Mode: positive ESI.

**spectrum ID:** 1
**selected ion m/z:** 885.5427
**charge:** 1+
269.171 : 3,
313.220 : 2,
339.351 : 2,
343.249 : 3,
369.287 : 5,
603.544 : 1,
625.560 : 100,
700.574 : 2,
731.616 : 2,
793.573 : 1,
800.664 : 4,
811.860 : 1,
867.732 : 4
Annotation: Ion formula probably C47H82O13P+. This scan alone may not settle the call. Retention time: 2729 s.

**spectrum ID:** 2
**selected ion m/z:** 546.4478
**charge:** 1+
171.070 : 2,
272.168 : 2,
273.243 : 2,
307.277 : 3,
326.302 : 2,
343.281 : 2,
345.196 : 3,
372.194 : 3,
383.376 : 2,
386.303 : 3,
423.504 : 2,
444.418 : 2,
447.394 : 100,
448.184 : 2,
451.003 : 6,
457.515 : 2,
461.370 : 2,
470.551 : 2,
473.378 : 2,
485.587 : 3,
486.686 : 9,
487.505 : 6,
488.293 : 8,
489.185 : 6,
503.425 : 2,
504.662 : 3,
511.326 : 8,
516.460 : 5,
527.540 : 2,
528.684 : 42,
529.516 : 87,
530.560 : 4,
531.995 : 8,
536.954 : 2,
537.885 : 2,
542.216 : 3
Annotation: Ion formula probably C34H60NO4+. This scan alone may not settle the call. Retention time: 2698 s.

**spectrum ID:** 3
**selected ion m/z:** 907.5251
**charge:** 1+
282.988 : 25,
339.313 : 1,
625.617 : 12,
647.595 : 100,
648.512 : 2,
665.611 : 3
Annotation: Ion C47H81NaO13P+, likely [M+Na]+ of C47H81O13P; structure open. Likely class: Glycerophospholipids. This scan alone may not settle the call. Estimated probability 0.91. Retention time: 2728 s.
Peak formulas, by exact mass: 647.595 = C42H79O4+

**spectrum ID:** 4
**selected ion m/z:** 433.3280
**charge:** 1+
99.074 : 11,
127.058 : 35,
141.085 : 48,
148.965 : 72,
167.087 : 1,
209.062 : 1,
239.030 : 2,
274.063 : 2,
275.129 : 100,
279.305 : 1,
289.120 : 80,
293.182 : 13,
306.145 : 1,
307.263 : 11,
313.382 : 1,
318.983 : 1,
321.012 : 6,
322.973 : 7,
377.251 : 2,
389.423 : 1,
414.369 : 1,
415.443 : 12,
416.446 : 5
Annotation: Ion formula probably C27H45O4+. This scan alone may not settle the call. Much of the strong signal is not assigned to this ion. Retention time: 2723 s.

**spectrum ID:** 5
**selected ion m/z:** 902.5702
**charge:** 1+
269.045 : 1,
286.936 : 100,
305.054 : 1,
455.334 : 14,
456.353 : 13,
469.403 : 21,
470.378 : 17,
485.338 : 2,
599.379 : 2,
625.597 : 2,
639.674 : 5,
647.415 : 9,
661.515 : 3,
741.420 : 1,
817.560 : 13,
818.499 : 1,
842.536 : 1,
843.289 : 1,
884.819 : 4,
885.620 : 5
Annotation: Ion formula probably C47H85NO13P+. Another ion of the same compound would help confirm this. Much of the strong signal is not assigned to this ion. Retention time: 2722 s.

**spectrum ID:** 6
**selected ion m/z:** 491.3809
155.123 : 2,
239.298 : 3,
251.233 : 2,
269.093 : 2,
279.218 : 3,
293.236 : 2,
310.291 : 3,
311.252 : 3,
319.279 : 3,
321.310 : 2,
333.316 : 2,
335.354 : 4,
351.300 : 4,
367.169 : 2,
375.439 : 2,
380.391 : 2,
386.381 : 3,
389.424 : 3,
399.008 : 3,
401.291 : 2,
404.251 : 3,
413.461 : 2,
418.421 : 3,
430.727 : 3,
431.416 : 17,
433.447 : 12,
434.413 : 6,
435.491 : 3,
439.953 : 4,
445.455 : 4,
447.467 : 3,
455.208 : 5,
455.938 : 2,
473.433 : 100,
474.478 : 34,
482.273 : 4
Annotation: Ion formula probably C29H51N2O4+. This scan alone may not settle the call. Much of the strong signal is not assigned to this ion. Retention time: 2705 s.

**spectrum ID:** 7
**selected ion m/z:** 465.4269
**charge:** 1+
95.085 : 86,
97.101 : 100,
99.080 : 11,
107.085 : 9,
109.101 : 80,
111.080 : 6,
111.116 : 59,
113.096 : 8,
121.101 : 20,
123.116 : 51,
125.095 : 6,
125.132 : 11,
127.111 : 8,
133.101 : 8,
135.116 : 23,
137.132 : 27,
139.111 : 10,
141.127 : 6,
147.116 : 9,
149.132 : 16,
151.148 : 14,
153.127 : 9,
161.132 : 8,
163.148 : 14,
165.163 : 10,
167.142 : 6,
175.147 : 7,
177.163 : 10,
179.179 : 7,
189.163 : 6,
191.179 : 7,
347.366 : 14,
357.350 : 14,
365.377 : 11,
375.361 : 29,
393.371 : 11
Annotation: Ion formula probably C30H57O3+. Estimated probability 0.58. Retention time: 2714 s.
Peak formulas, by exact mass: 393.371 = C26H49O2+ (loss of C4H8O) | 375.361 = C26H47O+ (loss of C4H10O2) | 365.377 = C25H49O+ | 347.366 = C25H47+ | 191.179 = C14H23+ | 189.163 = C14H21+ | 179.179 = C13H23+ | 177.163 = C13H21+ | 175.147 = C13H19+ | 167.142 = C11H19O+ | 165.163 = C12H21+ | 163.148 = C12H19+ | 161.132 = C12H17+ | 153.127 = C10H17O+ | 151.148 = C11H19+ | 149.132 = C11H17+ | 147.116 = C11H15+ | 141.127 = C9H17O+ | 139.111 = C9H15O+ | 137.132 = C10H17+ | 135.116 = C10H15+ | 133.101 = C10H13+ | 127.111 = C8H15O+ | 125.132 = C9H17+ | 125.095 = C8H13O+ | 123.116 = C9H15+ | 121.101 = C9H13+ | 113.096 = C7H13O+ | 111.116 = C8H15+ | 111.080 = C7H11O+ | 109.101 = C8H13+ | 107.085 = C8H11+ | 99.080 = C6H11O+ | 97.101 = C7H13+ | 95.085 = C7H11+

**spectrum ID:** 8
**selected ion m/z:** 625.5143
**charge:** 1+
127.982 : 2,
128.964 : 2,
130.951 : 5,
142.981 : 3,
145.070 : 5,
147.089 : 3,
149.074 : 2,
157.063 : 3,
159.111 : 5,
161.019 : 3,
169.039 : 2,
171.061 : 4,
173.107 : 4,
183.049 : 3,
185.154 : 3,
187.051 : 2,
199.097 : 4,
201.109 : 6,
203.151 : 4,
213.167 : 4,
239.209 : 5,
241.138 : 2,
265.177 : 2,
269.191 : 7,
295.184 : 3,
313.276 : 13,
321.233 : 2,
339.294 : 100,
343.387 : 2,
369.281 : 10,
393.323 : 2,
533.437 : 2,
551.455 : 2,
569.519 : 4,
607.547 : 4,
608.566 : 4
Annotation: Ion formula probably C41H69O4+. This scan alone may not settle the call. Much of the strong signal is not assigned to this ion. Retention time: 2719 s.

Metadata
Organism or sample type: Homo sapiens
Instrument: LTQ Orbitrap Velos
Run details: time: 3 hours; method: lipidomics, positive mode; material: Calu-3 2B4 cells; treatment: MERS-CoV delta16 mutant infection
Data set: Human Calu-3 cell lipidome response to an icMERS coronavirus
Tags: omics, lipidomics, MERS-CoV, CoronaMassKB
